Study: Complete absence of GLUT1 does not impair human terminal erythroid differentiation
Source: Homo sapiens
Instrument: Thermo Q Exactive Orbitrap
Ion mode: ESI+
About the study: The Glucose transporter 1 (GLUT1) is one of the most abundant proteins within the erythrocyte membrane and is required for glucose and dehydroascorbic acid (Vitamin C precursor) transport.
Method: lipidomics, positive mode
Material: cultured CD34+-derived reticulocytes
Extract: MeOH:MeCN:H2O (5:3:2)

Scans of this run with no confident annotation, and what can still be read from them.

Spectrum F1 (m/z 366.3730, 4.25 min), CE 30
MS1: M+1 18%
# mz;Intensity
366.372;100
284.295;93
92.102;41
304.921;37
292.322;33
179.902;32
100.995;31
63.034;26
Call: Best ion formula, uncertain: C24H48NO+. Some main peaks are unassigned, so the spectrum may be mixed.

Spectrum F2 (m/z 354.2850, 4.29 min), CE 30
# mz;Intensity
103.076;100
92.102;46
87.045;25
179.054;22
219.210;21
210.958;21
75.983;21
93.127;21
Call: Best ion formula, uncertain: C17H40NO6+. A better scan would help confirm this.

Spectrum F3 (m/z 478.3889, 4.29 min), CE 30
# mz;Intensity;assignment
209.117;100;C12H17O3+
135.080;47;C9H11O+
88.113;31;C5H14N+
251.164;25;C15H23O3+
117.055;6;C5H9O3+
75.045;5;C3H7O2+
117.091;5;C6H13O2+
Call: Best ion formula, uncertain: C29H52NO4+. Confidence 0.62. The spectrum may be mixed.

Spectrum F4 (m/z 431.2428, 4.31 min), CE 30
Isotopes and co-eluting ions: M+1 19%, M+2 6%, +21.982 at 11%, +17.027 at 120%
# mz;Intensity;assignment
135.080;100;C9H11O+
209.117;50;
161.096;35;C11H13O+
92.105;24;
59.061;21;
191.107;20;C12H15O2+
291.214;13;
92.100;13;
242.926;12;
103.869;11;
Call: Best ion formula, uncertain: C25H35O6+. Another ion of the same compound would help confirm this. Confidence 0.76.

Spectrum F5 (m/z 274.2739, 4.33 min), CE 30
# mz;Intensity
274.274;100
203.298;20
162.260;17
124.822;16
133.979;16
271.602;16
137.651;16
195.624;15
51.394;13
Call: Best ion formula, uncertain: C16H36NO2+. A better scan would help confirm this. Some main peaks are unassigned, so the spectrum may be mixed. The spectrum may be mixed.

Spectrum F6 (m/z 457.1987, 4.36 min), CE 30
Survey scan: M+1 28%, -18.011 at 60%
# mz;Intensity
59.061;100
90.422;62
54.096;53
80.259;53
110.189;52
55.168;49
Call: The ion is C24H34KO6+. Another ion of the same compound would help confirm this. Some main peaks are unassigned, so the spectrum may be mixed.

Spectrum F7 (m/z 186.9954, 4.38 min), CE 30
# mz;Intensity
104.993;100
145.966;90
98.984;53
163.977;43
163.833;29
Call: Reads as inorganic or metal-containing ion. Confidence 0.65. The spectrum may be mixed.

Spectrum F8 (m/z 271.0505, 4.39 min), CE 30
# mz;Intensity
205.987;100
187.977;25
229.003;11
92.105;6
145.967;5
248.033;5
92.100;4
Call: Reads as inorganic or metal-containing ion. Confidence 0.80.

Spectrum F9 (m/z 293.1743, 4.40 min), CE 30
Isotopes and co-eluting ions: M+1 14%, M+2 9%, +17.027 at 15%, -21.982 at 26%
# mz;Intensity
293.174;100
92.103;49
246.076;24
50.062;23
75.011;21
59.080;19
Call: Best ion formula, uncertain: C17H25O4+. A better scan would help confirm this. Some main peaks are unassigned, so the spectrum may be mixed.

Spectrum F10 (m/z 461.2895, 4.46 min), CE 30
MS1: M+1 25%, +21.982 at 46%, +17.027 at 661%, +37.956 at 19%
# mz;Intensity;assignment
209.117;100;C12H17O3+
135.081;64;C9H11O+
92.103;24;
59.061;21;
251.163;13;
286.836;12;
204.981;11;
345.764;11;
353.143;10;
207.100;9;
89.872;9;
81.949;9;
Call: Best ion formula, uncertain: C27H41O6+. Another ion of the same compound would help confirm this. Confidence 0.76.

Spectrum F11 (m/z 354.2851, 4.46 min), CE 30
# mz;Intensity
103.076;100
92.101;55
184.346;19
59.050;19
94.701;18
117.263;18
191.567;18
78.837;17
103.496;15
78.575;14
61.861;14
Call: Ion C17H40NO6+, likely [M+NH4]+ of C17H36O6; structure open. Some main peaks are unassigned, so the spectrum may be mixed.

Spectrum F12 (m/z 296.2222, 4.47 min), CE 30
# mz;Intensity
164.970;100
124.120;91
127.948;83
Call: Best ion formula, uncertain: C17H30NO3+. Some main peaks are unassigned, so the spectrum may be mixed. The spectrum may be mixed.

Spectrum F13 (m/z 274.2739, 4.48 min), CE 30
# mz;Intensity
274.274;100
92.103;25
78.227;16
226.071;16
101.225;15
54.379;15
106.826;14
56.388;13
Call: Best ion formula, uncertain: C16H36NO2+. A better scan would help confirm this. Some main peaks are unassigned, so the spectrum may be mixed. The spectrum may be mixed.

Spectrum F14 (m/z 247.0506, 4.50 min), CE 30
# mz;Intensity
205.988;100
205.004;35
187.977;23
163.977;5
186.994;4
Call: Reads as inorganic or metal-containing ion. Confidence 0.80.

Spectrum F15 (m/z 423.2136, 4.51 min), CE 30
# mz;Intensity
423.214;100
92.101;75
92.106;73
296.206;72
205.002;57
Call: The ion is C24H32NaO5+. Another ion of the same compound would help confirm this. Some main peaks are unassigned, so the spectrum may be mixed. The spectrum may be mixed.

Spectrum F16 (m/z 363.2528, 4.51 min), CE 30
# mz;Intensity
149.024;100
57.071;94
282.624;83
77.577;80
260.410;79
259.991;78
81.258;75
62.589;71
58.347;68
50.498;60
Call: Likely Diheptyl phthalate, CCCCCCCOC(=O)c1ccccc1C(=O)OCCCCCCC or a close isomer (C22H34O4, [M+H]+). Some main peaks are unassigned, so the spectrum may be mixed. The spectrum may be mixed.

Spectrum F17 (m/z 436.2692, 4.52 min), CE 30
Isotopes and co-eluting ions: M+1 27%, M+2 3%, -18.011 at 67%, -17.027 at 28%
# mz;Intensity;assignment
209.117;100;C12H17O3+
135.080;34;C9H11O+
117.055;7;C5H9O3+
Call: [M+NH4]+ of C24H34O6, probably CC(C)OCC(O)COc1ccc(C(C)(C)c2ccc(OCC(O)CO)cc2)cc1. Class: Benzene and substituted derivatives. Confidence 0.78.
Possible structures for C24H34O6 [M+NH4]+ (probability): CC(C)OCC(O)COc1ccc(C(C)(C)c2ccc(OCC(O)CO)cc2)cc1: 0.78; not listed: 0.22

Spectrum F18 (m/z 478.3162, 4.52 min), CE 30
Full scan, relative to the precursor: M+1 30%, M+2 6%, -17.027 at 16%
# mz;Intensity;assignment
209.117;100;C12H17O3+
135.080;47;C9H11O+
88.113;26;
251.164;25;C15H23O3+
117.055;8;C5H9O3+
75.045;5;C3H7O2+
117.091;4;C6H13O2+
Call: Best ion formula, uncertain: C27H44NO6+. Confidence 0.81.

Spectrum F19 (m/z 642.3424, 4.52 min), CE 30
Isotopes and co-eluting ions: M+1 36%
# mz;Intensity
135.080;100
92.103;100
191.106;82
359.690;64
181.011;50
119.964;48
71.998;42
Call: Best ion formula, uncertain: C39H48NO7+. A better scan would help confirm this. Some main peaks are unassigned, so the spectrum may be mixed.

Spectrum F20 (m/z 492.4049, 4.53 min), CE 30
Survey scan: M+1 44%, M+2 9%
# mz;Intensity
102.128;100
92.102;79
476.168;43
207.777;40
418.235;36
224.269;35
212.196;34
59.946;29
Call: Best ion formula, uncertain: C30H54NO4+. A better scan would help confirm this. Some main peaks are unassigned, so the spectrum may be mixed.

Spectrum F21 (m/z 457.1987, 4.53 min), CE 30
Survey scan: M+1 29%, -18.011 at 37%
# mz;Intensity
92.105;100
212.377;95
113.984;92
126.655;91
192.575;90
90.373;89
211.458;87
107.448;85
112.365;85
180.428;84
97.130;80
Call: The ion is C24H34KO6+. Another ion of the same compound would help confirm this. Some main peaks are unassigned, so the spectrum may be mixed.

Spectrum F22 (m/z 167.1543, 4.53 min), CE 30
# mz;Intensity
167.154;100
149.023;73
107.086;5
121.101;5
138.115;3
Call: Best ion formula, uncertain: C10H19N2+. The call may need more than this one scan. The spectrum may be mixed.
